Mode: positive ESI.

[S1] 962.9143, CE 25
102.1286 <100>;
85.1021 <6> = C6H13+;
88.1129 <4>
Assignment: Tentative composition C61H120NO6+. Observed at 17.4 min.

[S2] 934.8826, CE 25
102.1286 <100>;
100.1130 <17>;
633.5842 <14>;
88.1129 <9>;
579.5378 <9> = C37H71O4+;
666.0798 <9>;
118.1047 <8>;
98.9195 <8>;
110.9322 <7>;
780.2625 <7>;
288.0182 <6>
Assignment: The ion is C59H116NO6+. A better scan would help confirm this. Observed at 17.5 min.

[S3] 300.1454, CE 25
300.1456 <100> = C14H22NO6+ (precursor);
283.1770 <2>;
89.0605 <2> = C4H9O2+;
133.0863 <2> = C6H13O3+;
75.0341 <1>;
75.0390 <1>;
282.1355 <1> = C14H20NO5+;
177.1130 <1> = C8H17O4+;
159.9122 <1>
Assignment: Tentative composition C14H22NO6+. This spectrum alone may not be enough to confirm it. Observed at 17.5 min.

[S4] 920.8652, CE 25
88.1130 <100>;
621.5705 <27>;
575.4996 <23>;
580.5372 <21>;
619.5598 <20> = C39H73NO4+•;
620.5675 <20> = C39H74NO4+;
552.5085 <16>;
579.5398 <15> = C37H71O4+;
95.0866 <12> = C7H11+;
109.1019 <12> = C8H13+;
604.5381 <12>;
83.0865 <10> = C6H11+;
102.1287 <10>;
605.5436 <9>;
85.1020 <9> = C6H13+;
633.5788 <7>;
509.3874 <7>;
81.0710 <7> = C6H9+
Assignment: The ion is C58H114NO6+. Likely class: Glycerolipids. A better scan would help confirm this. Observed at 17.5 min.

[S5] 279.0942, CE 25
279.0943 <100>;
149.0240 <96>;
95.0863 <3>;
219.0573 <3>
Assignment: Tentative composition C18H16OP+. The spectrum may be mixed. Observed at 17.5 min.

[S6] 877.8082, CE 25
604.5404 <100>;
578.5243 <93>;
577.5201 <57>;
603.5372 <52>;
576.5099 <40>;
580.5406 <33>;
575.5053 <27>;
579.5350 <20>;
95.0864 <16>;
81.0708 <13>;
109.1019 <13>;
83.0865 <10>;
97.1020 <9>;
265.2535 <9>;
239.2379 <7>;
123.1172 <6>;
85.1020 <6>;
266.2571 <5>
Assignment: The ion is C55H106NO6+. The selected precursor is its M+1 isotope peak. Observed at 17.5 min.

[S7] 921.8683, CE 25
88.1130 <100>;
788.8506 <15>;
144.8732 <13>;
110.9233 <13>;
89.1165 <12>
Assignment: Tentative composition C58H114NO6+. The selected precursor is its M+1 isotope peak. Observed at 17.5 min.

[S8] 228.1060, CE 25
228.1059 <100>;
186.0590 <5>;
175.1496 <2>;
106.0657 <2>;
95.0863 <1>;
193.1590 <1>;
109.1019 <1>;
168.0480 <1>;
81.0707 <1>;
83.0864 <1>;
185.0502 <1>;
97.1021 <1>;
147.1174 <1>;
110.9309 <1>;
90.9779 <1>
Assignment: Mass differences fit C3H6 to 186.0590. By mass alone: 109.1019 C8H13+, 106.0657 C7H8N+, 97.1021 C7H13+, 95.0863 C7H11+, 83.0864 C6H11+, 81.0707 C6H9+. No confident formula. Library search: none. Observed at 17.5 min.

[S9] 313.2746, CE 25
313.2747 <100> = C19H37O3+ (precursor);
271.2275 <58>;
95.0864 <25> = C7H11+;
109.1019 <21> = C8H13+;
295.2280 <21>;
83.0866 <17> = C6H11+;
217.1967 <16> = C16H25+;
81.0708 <16> = C6H9+;
277.2169 <15>;
123.1177 <13> = C9H15+;
97.1021 <13> = C7H13+;
85.1021 <13> = C6H13+;
235.2069 <11> = C16H27O+;
111.1174 <10> = C8H15+;
253.2175 <8> = C16H29O2+;
137.1331 <8> = C10H17+;
121.1019 <8> = C9H13+;
135.1174 <8> = C10H15+
Assignment: The ion is C19H37O3+. Observed at 17.5 min.

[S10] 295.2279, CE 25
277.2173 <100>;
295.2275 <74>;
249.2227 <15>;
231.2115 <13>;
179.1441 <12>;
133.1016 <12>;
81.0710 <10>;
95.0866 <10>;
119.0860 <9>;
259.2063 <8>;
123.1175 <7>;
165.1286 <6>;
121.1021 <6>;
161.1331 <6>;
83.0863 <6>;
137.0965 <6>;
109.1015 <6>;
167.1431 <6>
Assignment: Ion C18H31O3+, likely [M+H]+ of C18H30O3; structure open. Observed at 17.5 min.

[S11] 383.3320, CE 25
383.3323 <100> = C27H43O+ (precursor);
81.0708 <3> = C6H9+;
365.3206 <1>;
247.2446 <1> = C18H31+;
157.1023 <1> = C12H13+;
109.1015 <1> = C8H13+;
95.0862 <1> = C7H11+;
135.1171 <1> = C10H15+;
114.9901 <1>;
83.0863 <1> = C6H11+;
121.1026 <1> = C9H13+
Assignment: Ion C27H43O+, likely [M+H]+ of C27H42O; structure open. Observed at 17.5 min.
Possible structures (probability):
  3,5-cholestadien-7-one, CC(C)CCCC(C)C1CCC2C3C(=O)C=C4C=CCCC4(C)C3CCC12C as [M+H]+: 51%
  CC(C)CCCC(C)C1CCC2C3=CC=C4CC(=O)CCC4(C)C3CCC21C as [M+H]+: 13%
  7-Oxocholesterol, CC(C)CCCC(C)C1CCC2C3C(=O)C=C4CC(O)CCC4(C)C3CCC12C as [M+H-H2O]+: 4%
  CC(C)CCCC(C)C1CCC2C3C(C=O)=C4C=CCCC4(C)C3CCC12C as [M+H]+: 4%
  not listed: 28%

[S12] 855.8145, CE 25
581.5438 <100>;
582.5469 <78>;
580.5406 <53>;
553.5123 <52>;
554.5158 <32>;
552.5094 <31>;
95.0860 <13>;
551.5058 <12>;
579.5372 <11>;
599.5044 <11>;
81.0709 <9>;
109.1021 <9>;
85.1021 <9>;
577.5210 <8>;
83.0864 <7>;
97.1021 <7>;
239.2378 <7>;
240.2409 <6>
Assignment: By mass alone: 109.1021 C8H13+, 97.1021 C7H13+, 95.0860 C7H11+, 85.1021 C6H13+, 83.0864 C6H11+, 81.0709 C6H9+. No confident formula. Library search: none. Observed at 17.6 min.

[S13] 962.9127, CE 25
102.1287 <100>;
100.1130 <25>;
88.1131 <8>;
222.8094 <6>;
149.0242 <6> = C8H5O3+;
218.9624 <6>;
253.0413 <6>;
95.0859 <5> = C7H11+
Assignment: Tentative composition C61H120NO6+. A better scan would help confirm this. Observed at 17.6 min.

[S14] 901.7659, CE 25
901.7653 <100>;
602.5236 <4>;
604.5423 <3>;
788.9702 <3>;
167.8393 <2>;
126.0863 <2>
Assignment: The ion is C55H106KO6+. Another ion of the same compound would help confirm this. Observed at 17.6 min.

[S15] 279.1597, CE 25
149.0240 <100> = C8H5O3+;
95.0864 <4>;
81.0709 <4>;
261.2222 <3>
Assignment: Ion C16H23O4+, likely [M+H]+ of C16H22O4; structure open. Likely class: Benzene and substituted derivatives. The spectrum may be mixed. Observed at 17.6 min.
Possible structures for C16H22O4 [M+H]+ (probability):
  Dibutyl phthalate, CCCCOC(=O)c1ccccc1C(=O)OCCCC: 30%
  Diisobutyl phthalate, CC(C)COC(=O)c1ccccc1C(=O)OCC(C)C: 7%
  MEHP, CCCCC(CC)COC(=O)c1ccccc1C(=O)O: 5%
  not listed: 58%

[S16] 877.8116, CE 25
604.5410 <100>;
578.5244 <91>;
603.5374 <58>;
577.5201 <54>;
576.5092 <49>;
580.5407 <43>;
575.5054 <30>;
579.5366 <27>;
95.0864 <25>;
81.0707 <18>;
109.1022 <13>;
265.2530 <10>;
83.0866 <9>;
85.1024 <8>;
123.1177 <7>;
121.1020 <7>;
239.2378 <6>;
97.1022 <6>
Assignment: Tentative composition C55H106NO6+. The selected precursor is its M+1 isotope peak. Observed at 17.6 min.

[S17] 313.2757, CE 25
313.2749 <100> = C19H37O3+ (precursor);
271.2279 <42>;
95.0864 <21> = C7H11+;
109.1020 <20> = C8H13+;
81.0708 <16> = C6H9+;
295.2291 <16>;
83.0865 <14> = C6H11+;
97.1021 <12> = C7H13+;
123.1180 <10> = C9H15+;
85.1020 <10> = C6H13+;
217.1962 <10> = C16H25+;
277.2168 <10>;
235.2073 <9> = C16H27O+;
121.1020 <7> = C9H13+;
111.1175 <7> = C8H15+;
135.1175 <6> = C10H15+;
257.2485 <6>;
253.2165 <6>
Assignment: The ion is C19H37O3+. May be an in-source fragment. Observed at 17.6 min.

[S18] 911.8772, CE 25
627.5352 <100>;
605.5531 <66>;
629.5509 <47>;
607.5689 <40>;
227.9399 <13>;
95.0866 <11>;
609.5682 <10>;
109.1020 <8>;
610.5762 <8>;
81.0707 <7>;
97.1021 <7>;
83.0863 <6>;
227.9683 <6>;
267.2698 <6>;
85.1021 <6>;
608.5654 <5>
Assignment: Tentative composition C56H115N2O6+. Another ion of the same compound would help confirm this. The spectrum may be mixed. Observed at 17.7 min.

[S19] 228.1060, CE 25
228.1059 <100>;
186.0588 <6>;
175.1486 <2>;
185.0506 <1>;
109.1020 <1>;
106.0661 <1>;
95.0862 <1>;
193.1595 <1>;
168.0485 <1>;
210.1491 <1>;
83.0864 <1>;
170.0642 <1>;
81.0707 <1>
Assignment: Mass differences fit C3H6 to 186.0588. By mass alone: 109.1020 C8H13+, 106.0661 C7H8N+, 95.0862 C7H11+, 83.0864 C6H11+, 81.0707 C6H9+. No confident formula. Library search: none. Observed at 17.7 min.

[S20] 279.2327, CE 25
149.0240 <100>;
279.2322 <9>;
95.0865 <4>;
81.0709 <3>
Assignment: The ion is C18H31O2+. Some main peaks are unassigned, so the spectrum may be mixed. The spectrum may be mixed. Observed at 17.7 min.

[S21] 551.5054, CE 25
551.5059 <100> = C35H67O4+ (precursor);
95.0865 <15> = C7H11+;
239.2379 <11>;
109.1020 <10> = C8H13+;
85.1021 <10> = C6H13+;
81.0709 <10> = C6H9+;
83.0865 <9> = C6H11+;
495.2674 <7>;
97.1020 <6> = C7H13+;
123.1176 <5> = C9H15+;
439.2058 <4>;
137.1333 <3> = C10H17+;
221.2285 <2> = C16H29+;
137.8718 <1>;
165.1642 <1> = C12H21+;
125.1343 <1> = C9H17+;
111.1180 <1> = C8H15+;
257.2479 <1>
Assignment: The ion is C35H67O4+. Likely class: Glycerolipids. Observed at 17.7 min.

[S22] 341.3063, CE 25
341.3068 <100> = C21H41O3+ (precursor);
299.2589 <98>;
97.1021 <34> = C7H13+;
95.0862 <29> = C7H11+;
263.2365 <28>;
83.0866 <25> = C6H11+;
81.0709 <23> = C6H9+;
109.1022 <23> = C8H13+;
245.2275 <23> = C18H29+;
111.1177 <21> = C8H15+;
123.1177 <20> = C9H15+;
281.2487 <19>;
253.2546 <15> = C17H33O+;
85.1022 <12> = C6H13+;
147.1178 <12> = C11H15+;
141.1282 <11> = C9H17O+;
155.1431 <11>;
125.1337 <10> = C9H17+
Assignment: The ion is C21H41O3+. May be an in-source fragment. Observed at 17.7 min.

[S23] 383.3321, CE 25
383.3321 <100> = C27H43O+ (precursor);
81.0709 <3> = C6H9+;
95.0860 <1> = C7H11+;
365.3259 <1>;
149.1340 <1> = C11H17+;
157.1025 <1> = C12H13+;
163.1482 <1>;
109.1019 <1> = C8H13+;
247.2423 <1>;
341.2721 <1>;
229.7896 <1>;
227.0648 <1>;
97.0031 <1>
Assignment: The ion is C27H43O+. A better scan would help confirm this. Observed at 17.7 min.
Possible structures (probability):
  3,5-cholestadien-7-one, CC(C)CCCC(C)C1CCC2C3C(=O)C=C4C=CCCC4(C)C3CCC12C as [M+H]+: 43%
  7-Oxocholesterol, CC(C)CCCC(C)C1CCC2C3C(=O)C=C4CC(O)CCC4(C)C3CCC12C as [M+H-H2O]+: 12%
  CC(C)CCCC(C)C1CCC2C3C(C=O)=C4C=CCCC4(C)C3CCC12C as [M+H]+: 7%
  CC1=C(C#CC2=CCCC3(C)C2CCC3C(C)CCCC(C)C)CC(O)CC1 as [M+H]+: 5%
  CC(C)CCCC(C)C1CCC2C3CC(=O)C4=CC=CCC4(C)C3CCC12C as [M+H]+: 3%
  not listed: 30%

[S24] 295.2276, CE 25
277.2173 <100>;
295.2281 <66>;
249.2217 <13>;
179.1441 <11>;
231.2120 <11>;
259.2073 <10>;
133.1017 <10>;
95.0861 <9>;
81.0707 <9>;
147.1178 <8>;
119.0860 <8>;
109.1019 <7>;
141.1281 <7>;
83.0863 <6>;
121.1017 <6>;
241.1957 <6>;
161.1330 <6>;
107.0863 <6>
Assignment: Ion C18H31O3+, likely [M+H]+ of C18H30O3; structure open. Observed at 17.7 min.

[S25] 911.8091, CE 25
911.8084 <100> = C57H108NaO6+ (precursor);
627.5357 <11> = C39H72NaO4+;
605.5562 <6> = C39H73O4+;
629.5513 <5> = C39H74NaO4+;
607.5693 <3>;
102.1287 <3>;
609.5711 <2>;
610.5782 <1>;
608.5682 <1>;
103.1319 <1>;
95.0865 <1> = C7H11+;
227.9411 <1>;
85.1020 <1> = C6H13+;
227.9671 <1>;
83.0862 <1> = C6H11+;
97.1018 <1> = C7H13+;
655.5761 <1>;
81.0708 <1> = C6H9+
Assignment: Ion C57H108NaO6+, likely [M+Na]+ of C57H108O6; structure open. Likely class: Glycerolipids. Observed at 17.7 min.

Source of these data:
Source: Mus musculus
MS platform: Thermo Q Exactive Plus Orbitrap
Time: 16 weeks
Genotype: wild type
Method: positive mode, reversed phase C18
Treatment: normal diet
Material: liver
Study: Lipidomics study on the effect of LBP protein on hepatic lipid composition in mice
